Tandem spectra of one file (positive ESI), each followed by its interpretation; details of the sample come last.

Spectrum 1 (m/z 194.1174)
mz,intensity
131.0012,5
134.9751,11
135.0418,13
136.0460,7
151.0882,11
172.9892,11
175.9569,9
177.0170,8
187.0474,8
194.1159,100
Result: Composition C11H16NO2+; not identified further. A better scan would help confirm this. Eluted at 648 s.

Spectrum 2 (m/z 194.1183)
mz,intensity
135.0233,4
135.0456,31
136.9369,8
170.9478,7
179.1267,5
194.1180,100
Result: Neutral losses: C3H9N to 135.0456. Best ion formula, uncertain: C11H16NO2+. Eluted at 650 s.

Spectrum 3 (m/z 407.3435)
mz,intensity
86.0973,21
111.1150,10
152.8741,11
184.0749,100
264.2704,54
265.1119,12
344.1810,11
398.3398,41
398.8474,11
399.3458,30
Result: Fragments with one fitting formula: 86.0973 C5H12N+. No confident formula. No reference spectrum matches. Eluted at 650 s.

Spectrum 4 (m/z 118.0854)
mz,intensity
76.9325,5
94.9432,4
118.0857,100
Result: Composition C5H12NO2+; not identified further. A better scan would help confirm this. Eluted at 652 s.

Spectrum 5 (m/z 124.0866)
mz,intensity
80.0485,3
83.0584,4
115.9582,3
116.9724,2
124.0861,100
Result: Best ion formula, uncertain: C6H10N3+. Eluted at 656 s.

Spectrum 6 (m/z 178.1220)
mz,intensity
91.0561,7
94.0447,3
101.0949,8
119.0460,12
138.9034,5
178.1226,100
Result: Best ion formula, uncertain: C11H16NO+. Eluted at 662 s.

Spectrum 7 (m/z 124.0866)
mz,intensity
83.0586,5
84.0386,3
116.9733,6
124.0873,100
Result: Composition C6H10N3+; not identified further. A better scan would help confirm this. Eluted at 669 s.

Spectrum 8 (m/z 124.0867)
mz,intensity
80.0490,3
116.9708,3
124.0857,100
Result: Ion C6H10N3+, likely [M+H]+ of C6H9N3; structure open. Eluted at 671 s.
Possible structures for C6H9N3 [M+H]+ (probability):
- 0.21 benzene-1,3,5-triamine, Nc1cc(N)cc(N)c1
- 0.06 benzene-1,2,4-triamine, Nc1ccc(N)c(N)c1
- 0.03 benzene-1,2,3-triamine, Nc1cccc(N)c1N
- 0.70 other

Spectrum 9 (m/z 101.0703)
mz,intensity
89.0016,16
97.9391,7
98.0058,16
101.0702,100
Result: Best ion formula, uncertain: C4H9N2O+. A better scan would help confirm this. Eluted at 673 s.

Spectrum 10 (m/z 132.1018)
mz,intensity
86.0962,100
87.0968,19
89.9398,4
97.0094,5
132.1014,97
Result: Neutral losses: CH2O2 to 86.0962. [M+H]+ of C6H13NO2; a weak lead is Leucine, CC(C)CC(N)C(=O)O or something close to it. Eluted at 674 s.
Possible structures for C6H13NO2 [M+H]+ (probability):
- 0.63 Leucine, CC(C)CC(N)C(=O)O
- 0.06 Isoleucine, CCC(C)C(N)C(=O)O
- 0.31 other

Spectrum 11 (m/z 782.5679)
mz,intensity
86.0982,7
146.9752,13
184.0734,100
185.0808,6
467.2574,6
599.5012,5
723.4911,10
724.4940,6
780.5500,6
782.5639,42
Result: Peaks explained: 724.4940 C40H71NO8P+, 723.4911 C41H72O8P+, 185.0808 C9H13O4+, 184.0734 C5H15NO4P+. Best ion formula, uncertain: C44H81NO8P+. Eluted at 674 s.

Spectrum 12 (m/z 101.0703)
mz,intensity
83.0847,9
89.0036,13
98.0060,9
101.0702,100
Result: Best ion formula, uncertain: C4H9N2O+. Eluted at 675 s.

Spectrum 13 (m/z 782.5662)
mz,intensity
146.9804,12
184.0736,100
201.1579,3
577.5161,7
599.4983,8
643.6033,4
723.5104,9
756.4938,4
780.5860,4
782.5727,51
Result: Best ion formula, uncertain: C42H82NNaO8P+. Eluted at 676 s.

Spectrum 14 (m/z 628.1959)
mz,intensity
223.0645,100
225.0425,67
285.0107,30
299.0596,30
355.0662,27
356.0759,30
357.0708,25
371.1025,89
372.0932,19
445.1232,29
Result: Reads as siloxane background ion. A better scan would help confirm this. Eluted at 682 s.

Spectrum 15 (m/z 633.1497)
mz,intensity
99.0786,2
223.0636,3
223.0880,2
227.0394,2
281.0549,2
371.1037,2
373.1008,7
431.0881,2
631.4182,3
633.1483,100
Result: Best ion formula, uncertain: C27H30NaO16+. This ion alone may not settle the call. Eluted at 683 s.

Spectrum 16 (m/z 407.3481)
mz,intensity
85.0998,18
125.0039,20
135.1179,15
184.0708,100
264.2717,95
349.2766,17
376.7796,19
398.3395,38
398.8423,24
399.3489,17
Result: Fragments with one fitting formula: 135.1179 C10H15+, 85.0998 C6H13+. No confident formula. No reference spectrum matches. Eluted at 684 s.

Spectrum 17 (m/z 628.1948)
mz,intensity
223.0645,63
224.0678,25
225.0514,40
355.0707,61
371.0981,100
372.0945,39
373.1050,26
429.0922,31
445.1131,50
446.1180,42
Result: No confident formula. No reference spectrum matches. Eluted at 684 s.

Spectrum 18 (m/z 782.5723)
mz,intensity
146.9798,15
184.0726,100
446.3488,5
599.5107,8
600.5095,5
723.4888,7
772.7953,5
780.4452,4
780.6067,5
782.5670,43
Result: Best ion formula, uncertain: C42H82NNaO8P+. This ion alone may not settle the call. Eluted at 687 s.

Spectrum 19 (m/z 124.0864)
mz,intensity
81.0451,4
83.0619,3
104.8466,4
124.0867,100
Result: Best ion formula, uncertain: C6H10N3+. Eluted at 688 s.

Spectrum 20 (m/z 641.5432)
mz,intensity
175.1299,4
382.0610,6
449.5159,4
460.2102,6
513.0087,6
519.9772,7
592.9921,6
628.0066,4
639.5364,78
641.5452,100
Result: Best ion formula, uncertain: C34H74NO9+. What was isolated is the M+1 isotope of that ion. Eluted at 691 s.

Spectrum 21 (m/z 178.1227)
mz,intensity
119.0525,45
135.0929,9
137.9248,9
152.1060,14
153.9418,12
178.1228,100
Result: Composition C11H16NO+; not identified further. A better scan would help confirm this. Eluted at 693 s.

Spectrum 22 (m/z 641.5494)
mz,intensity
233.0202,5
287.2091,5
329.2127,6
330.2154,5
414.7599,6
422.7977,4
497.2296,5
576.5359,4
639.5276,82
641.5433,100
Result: Formula candidates: C37H73N2O6+ 0.21. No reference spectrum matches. Eluted at 695 s.

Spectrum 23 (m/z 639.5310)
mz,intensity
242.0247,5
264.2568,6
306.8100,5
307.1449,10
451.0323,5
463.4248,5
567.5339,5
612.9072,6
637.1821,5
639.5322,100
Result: Best ion formula, uncertain: C40H72NaO4+. This ion alone may not settle the call. Eluted at 696 s.

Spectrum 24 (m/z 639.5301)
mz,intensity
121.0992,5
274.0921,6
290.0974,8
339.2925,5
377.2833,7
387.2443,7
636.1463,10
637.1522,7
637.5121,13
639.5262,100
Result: Best ion formula, uncertain: C40H72NaO4+. This ion alone may not settle the call. Eluted at 698 s.

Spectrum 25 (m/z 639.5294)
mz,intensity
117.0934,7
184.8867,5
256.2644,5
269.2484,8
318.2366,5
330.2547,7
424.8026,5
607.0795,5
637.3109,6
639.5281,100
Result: Best ion formula, uncertain: C40H72NaO4+. This ion alone may not settle the call. Eluted at 699 s.

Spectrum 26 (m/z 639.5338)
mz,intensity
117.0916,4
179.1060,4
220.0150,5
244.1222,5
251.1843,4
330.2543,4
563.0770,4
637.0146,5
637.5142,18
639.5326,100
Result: Composition C40H72NaO4+; not identified further. This ion alone may not settle the call. Eluted at 700 s.

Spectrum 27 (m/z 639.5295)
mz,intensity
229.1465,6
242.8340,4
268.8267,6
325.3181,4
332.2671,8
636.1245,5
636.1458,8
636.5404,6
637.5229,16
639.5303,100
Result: Composition C40H72NaO4+; not identified further. This ion alone may not settle the call. Eluted at 701 s.

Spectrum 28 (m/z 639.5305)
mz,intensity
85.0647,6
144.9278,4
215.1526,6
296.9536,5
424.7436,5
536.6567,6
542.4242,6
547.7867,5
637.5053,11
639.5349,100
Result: Best ion formula, uncertain: C40H72NaO4+. This ion alone may not settle the call. Eluted at 702 s.

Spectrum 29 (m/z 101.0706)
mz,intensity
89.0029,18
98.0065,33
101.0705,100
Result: Best ion formula, uncertain: C4H9N2O+. A better scan would help confirm this. Eluted at 705 s.

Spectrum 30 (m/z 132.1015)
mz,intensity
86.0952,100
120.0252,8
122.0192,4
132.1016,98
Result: Neutral losses: CH2O2 to 86.0952. Ion C6H14NO2+, likely [M+H]+ of C6H13NO2; structure open. Eluted at 709 s.
Possible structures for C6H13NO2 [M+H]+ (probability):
- 0.26 Isoleucine, CCC(C)C(N)C(=O)O
- 0.05 Leucine, CC(C)CC(N)C(=O)O
- 0.69 other

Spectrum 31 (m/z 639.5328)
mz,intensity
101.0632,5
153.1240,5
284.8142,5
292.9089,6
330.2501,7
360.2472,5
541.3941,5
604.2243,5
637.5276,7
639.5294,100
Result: Best ion formula, uncertain: C40H72NaO4+. This ion alone may not settle the call. Eluted at 710 s.

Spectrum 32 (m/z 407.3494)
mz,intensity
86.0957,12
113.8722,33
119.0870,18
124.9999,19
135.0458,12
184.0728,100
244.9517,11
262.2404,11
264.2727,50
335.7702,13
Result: Fragments with one fitting formula: 86.0957 C5H12N+. No confident formula. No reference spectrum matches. Eluted at 721 s.

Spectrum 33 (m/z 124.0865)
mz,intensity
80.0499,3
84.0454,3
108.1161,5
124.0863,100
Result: Composition C6H10N3+; not identified further. A better scan would help confirm this. Eluted at 723 s.

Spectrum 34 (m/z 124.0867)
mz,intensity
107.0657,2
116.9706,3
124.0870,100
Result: Best ion formula, uncertain: C6H10N3+. A better scan would help confirm this. Eluted at 726 s.

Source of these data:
Instrument: maXis
Run details: run type: blank
Title: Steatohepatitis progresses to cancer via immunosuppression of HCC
